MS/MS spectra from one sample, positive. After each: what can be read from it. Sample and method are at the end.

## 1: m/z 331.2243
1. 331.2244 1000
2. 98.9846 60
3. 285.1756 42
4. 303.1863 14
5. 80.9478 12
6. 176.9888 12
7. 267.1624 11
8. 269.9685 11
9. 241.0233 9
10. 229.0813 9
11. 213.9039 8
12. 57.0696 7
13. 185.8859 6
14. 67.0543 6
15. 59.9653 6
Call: Best ion formula, uncertain: C19H32NaO3+. This ion alone may not settle the call. Elutes at 15.4 min. Energy setting: 32.

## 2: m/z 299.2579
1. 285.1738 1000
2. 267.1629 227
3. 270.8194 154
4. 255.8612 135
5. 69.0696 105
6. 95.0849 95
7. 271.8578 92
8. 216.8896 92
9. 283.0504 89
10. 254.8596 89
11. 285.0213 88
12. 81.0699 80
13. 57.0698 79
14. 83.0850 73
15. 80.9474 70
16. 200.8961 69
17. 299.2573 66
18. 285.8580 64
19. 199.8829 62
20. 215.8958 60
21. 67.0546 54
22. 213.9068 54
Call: The ion is C18H35O3+. This scan alone may not settle the call. Some main peaks are unassigned, so the spectrum may be mixed. Elutes at 15.4 min. Energy setting: 32.

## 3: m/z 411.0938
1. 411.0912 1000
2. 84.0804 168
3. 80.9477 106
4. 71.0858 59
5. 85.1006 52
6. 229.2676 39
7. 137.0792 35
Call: Low-mass fragments fit 84.0804 C5H10N+, 71.0858 C5H11+. Possible markers: 84.0804 (lysine or pipecolate immonium). Elutes at 15.4 min. Energy setting: 32.

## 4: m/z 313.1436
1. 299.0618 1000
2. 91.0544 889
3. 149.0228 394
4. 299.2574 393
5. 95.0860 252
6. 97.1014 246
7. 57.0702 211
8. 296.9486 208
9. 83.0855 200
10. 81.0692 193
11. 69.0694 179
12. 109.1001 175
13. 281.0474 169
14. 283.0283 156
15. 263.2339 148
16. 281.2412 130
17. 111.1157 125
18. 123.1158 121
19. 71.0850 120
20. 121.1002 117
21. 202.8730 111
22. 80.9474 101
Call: Low-mass fragments fit 97.1014 C7H13+, 95.0860 C7H11+, 91.0544 C7H7+, 83.0855 C6H11+, 71.0850 C5H11+, 69.0694 C5H9+, 57.0702 C4H9+. Possible markers: 91.0544 (benzyl or tropylium). The spectrum may be mixed. Elutes at 15.4 min. Energy setting: 32.

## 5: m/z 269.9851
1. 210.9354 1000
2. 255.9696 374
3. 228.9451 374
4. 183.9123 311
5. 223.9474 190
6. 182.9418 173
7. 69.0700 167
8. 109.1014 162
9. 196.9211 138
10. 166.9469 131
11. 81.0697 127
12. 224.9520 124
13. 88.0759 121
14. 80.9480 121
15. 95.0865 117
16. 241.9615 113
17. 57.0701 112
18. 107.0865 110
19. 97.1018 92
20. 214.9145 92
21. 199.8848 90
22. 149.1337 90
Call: Likely inorganic or metal-containing ion. (p = 0.80) The spectrum may be mixed. Elutes at 15.4 min. Energy setting: 32.

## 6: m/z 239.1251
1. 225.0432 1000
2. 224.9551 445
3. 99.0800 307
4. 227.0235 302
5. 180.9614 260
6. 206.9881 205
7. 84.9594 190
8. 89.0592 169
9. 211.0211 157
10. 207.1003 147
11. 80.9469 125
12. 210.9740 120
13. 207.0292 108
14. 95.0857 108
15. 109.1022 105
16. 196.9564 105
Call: Likely metal adduct ion. (p = 0.93) The spectrum may be mixed. Elutes at 15.4 min. Energy setting: 32.

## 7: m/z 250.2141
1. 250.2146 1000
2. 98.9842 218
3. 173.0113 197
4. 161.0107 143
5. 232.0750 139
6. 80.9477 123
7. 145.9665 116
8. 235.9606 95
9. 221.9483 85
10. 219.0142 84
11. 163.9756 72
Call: The ion is C14H29NNaO+. This ion alone may not settle the call. Elutes at 15.4 min. Energy setting: 32.

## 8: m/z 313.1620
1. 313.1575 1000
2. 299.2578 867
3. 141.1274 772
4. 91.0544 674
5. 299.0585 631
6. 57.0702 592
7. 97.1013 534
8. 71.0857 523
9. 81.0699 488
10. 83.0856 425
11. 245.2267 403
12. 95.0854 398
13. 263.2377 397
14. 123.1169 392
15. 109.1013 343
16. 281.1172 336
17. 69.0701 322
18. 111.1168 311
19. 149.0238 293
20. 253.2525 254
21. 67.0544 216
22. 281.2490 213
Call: Low-mass fragments fit 141.1274 C9H17O+, 123.1169 C9H15+, 111.1168 C8H15+, 109.1013 C8H13+, 97.1013 C7H13+, 95.0854 C7H11+, 91.0544 C7H7+, 83.0856 C6H11+, 81.0699 C6H9+, 71.0857 C5H11+, 69.0701 C5H9+, 67.0544 C5H7+, 57.0702 C4H9+. Possible markers: 91.0544 (benzyl or tropylium). The spectrum may be mixed. Elutes at 15.4 min. Energy setting: 32.

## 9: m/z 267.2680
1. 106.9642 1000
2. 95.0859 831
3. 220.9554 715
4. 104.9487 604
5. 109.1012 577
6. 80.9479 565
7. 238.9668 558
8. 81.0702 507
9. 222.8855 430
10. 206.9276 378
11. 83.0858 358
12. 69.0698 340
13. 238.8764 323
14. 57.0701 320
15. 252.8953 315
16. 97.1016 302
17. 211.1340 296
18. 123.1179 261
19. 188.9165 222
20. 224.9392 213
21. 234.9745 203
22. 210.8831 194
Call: Best ion formula, uncertain: C18H35O+. Some main peaks are unassigned, so the spectrum may be mixed. The spectrum may be mixed. Elutes at 15.4 min. Energy setting: 32.

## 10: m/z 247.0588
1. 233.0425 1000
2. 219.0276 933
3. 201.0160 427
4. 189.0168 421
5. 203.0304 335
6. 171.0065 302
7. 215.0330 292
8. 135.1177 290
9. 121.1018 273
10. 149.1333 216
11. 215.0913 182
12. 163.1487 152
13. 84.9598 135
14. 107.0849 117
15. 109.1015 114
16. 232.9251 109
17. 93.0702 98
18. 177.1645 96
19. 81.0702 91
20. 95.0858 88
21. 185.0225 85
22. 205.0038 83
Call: Neutral losses: C2H4 to 219.0276, CH4O to 215.0330, C2H6O to 201.0160. Low-mass fragments fit 95.0858 C7H11+, 93.0702 C7H9+, 81.0702 C6H9+. Elutes at 15.4 min. Energy setting: 32.

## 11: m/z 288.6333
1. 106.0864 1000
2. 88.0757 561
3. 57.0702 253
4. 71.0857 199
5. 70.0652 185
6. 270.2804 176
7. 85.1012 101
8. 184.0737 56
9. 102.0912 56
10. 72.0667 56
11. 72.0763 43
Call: Low-mass fragments fit 88.0757 C4H10NO+, 85.1012 C6H13+, 71.0857 C5H11+, 70.0652 C4H8N+, 57.0702 C4H9+. Possible markers: 70.0652 (proline immonium). The spectrum may be mixed. Elutes at 15.4 min. Energy setting: 32.

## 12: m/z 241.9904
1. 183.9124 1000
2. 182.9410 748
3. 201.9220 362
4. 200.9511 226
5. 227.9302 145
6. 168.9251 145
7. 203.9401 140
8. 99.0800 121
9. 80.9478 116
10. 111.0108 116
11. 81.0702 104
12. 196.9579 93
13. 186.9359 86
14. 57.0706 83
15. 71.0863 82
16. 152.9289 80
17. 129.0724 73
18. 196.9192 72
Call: Likely inorganic or metal-containing ion. (p = 0.80). Elutes at 15.5 min. Energy setting: 32.

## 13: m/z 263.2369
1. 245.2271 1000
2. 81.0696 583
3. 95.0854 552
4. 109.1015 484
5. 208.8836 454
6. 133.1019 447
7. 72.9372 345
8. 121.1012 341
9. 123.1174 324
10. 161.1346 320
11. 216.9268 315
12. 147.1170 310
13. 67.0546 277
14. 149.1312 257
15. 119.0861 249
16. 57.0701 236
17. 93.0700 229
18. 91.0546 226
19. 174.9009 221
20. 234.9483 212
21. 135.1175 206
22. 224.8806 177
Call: Neutral losses: H2O to 245.2271. Ranked ion formulas (unconfirmed): C18H31O+ (68% of fragment height). Under C18H31O+: fragments: 245.2271 C18H29+, 147.1170 C11H15+, 135.1175 C10H15+, 133.1019 C10H13+, 123.1174 C9H15+, 121.1012 C9H13+, 119.0861 C9H11+, 109.1015 C8H13+, 95.0854 C7H11+, 93.0700 C7H9+, 91.0546 C7H7+, 81.0696 C6H9+, 67.0546 C5H7+, 57.0701 C4H9+. Elutes at 15.5 min. Energy setting: 32.

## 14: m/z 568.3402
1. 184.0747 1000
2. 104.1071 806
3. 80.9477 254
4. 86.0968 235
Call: The ion is C30H51NO7P+. Elutes at 15.5 min. Energy setting: 32.

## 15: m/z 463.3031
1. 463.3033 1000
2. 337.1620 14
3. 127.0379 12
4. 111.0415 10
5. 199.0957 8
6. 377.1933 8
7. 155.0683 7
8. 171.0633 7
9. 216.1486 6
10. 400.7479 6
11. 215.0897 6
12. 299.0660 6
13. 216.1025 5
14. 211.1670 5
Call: Likely formula C25H44O6 ([M+Na]+, ion C25H44NaO6+). (p = 0.87). Elutes at 15.5 min. Energy setting: 32.
Fragment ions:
  111.0415 = C4H8NaO2+
  155.0683 = C6H12NaO3+
  171.0633 = C6H12NaO4+
  199.0957 = C10H15O4+
  211.1670 = C11H24NaO2+
  215.0897 = C8H16NaO5+
  337.1620 = C16H26NaO6+
  377.1933 = C19H30NaO6+
  463.3033 = precursor
Possible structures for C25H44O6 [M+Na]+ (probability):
  0.23 CCCCCCC(C)(C)c1ccc(OCCOCCOCCOCCOCCO)cc1
  0.03 CCC(C)(C)CC(C)(C)c1ccc(OCCOCCOCCOCCOCCO)cc1 (in silico)
  0.74 none of these

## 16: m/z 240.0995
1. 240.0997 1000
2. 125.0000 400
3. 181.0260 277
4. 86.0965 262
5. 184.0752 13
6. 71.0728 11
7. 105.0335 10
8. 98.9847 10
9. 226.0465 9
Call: Tentatively C[N+](C)(C)CCOP(=O)(O)OCCC=O or a related isomer (C8H19NO5P, [M]+). (p = 0.50). Elutes at 15.5 min. Energy setting: 32.
Fragment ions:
  86.0965 = C5H12N+
  125.0000 = C2H6O4P+
  181.0260 = C5H10O5P+
  240.0997 = precursor
Possible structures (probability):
  0.30 Glycero-3-phosphocholine, C[N+](C)(C)CCOP(=O)([O-])OCC(O)CO as [M+H-H2O]+
  0.21 C[N+](C)(C)CCOP(=O)(O)OCCC=O as [M]+
  0.06 C[N+](C)(C)CCOP(=O)([O-])OCC1CO1 as [M+H]+
  0.06 2-oxopropyl 2-(trimethylazaniumyl)ethyl phosphate, CC(=O)COP(=O)([O-])OCC[N+](C)(C)C as [M]+
  0.37 none of these

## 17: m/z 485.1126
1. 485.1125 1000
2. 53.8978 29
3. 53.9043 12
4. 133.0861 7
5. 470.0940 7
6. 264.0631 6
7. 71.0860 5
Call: Low-mass fragments fit 133.0861 C6H13O3+, 71.0860 C5H11+. Possible markers: 133.0861 (polyethylene glycol unit). Elutes at 15.5 min. Energy setting: 32.

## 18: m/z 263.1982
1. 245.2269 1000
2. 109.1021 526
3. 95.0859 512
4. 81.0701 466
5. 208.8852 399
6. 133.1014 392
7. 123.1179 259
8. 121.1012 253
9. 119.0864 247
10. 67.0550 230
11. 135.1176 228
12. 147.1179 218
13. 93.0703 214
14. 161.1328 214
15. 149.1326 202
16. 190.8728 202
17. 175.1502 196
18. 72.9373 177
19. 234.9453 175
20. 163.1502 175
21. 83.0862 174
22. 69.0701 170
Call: Best ion formula, uncertain: C13H23N6+. The call may need more than this one scan. (p = 0.78). Elutes at 15.5 min. Energy setting: 32.
Fragment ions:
  67.0550 = C5H7+
  69.0701 = C5H9+
  81.0701 = C6H9+
  83.0862 = C6H11+
  93.0703 = C7H9+
  95.0859 = C7H11+
  109.1021 = C8H13+
  119.0864 = C9H11+
  121.1012 = C9H13+
  123.1179 = C9H15+
Possible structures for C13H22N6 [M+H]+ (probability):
  0.11 CC(C)(C)Nc1nc(NC2CC2)nc(NC2CC2)n1 (in silico)
  0.89 none of these

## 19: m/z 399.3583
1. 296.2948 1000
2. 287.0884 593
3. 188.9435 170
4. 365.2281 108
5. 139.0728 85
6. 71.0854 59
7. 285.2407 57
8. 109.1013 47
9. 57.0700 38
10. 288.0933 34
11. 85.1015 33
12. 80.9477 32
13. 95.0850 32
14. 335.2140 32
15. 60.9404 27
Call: Tentatively pendecamaine, CCCCCCCCCCCCCCCC(=O)NCCC[N+](C)(C)CC(=O)[O-] or a related isomer (C23H46N2O3, [M+H]+). Class: Carboxylic acids and derivatives. (p = 0.69). Elutes at 15.5 min. Energy setting: 32.
Fragment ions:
  71.0854 = C5H11+
  109.1013 = C8H13+
  296.2948 = C19H38NO+
Possible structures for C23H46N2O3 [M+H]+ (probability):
  0.69 pendecamaine, CCCCCCCCCCCCCCCC(=O)NCCC[N+](C)(C)CC(=O)[O-]
  0.31 none of these

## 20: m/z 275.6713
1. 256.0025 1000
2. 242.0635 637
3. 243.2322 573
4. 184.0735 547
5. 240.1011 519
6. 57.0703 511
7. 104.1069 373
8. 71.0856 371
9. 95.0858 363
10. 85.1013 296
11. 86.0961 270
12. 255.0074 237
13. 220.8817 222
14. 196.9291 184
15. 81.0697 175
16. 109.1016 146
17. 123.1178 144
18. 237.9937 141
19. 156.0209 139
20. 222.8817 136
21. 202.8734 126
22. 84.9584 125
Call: Low-mass fragments fit 71.0856 C5H11+, 57.0703 C4H9+. The spectrum may be mixed. Elutes at 15.5 min. Energy setting: 32.

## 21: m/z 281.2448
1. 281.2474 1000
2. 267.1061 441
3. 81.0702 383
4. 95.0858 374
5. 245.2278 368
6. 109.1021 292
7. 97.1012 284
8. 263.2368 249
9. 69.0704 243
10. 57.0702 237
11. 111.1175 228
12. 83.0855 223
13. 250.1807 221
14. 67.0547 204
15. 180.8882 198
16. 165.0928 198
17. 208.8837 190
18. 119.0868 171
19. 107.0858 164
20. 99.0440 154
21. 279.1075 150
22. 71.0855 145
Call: Low-mass fragments fit 81.0702 C6H9+, 71.0855 C5H11+, 69.0704 C5H9+, 67.0547 C5H7+, 57.0702 C4H9+. The spectrum may be mixed. Elutes at 15.5 min. Energy setting: 32.

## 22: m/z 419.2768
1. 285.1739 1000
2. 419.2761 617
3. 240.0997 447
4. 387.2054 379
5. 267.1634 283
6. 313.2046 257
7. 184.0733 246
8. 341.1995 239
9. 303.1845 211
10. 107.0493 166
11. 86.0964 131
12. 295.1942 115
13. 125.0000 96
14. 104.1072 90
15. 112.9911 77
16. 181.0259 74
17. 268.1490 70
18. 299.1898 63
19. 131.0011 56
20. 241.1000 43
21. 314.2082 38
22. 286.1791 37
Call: Low-mass fragments fit 107.0493 C7H7O+, 104.1072 C5H14NO+, 86.0964 C5H12N+. The spectrum may be mixed. Elutes at 15.5 min. Energy setting: 32.

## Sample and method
Source: Homo sapiens
MS platform: Thermo Q Exactive HF-X Orbitrap
Birth outcome: Not-live birth
Clinical group: low semen quality
Material: seminal plasma
This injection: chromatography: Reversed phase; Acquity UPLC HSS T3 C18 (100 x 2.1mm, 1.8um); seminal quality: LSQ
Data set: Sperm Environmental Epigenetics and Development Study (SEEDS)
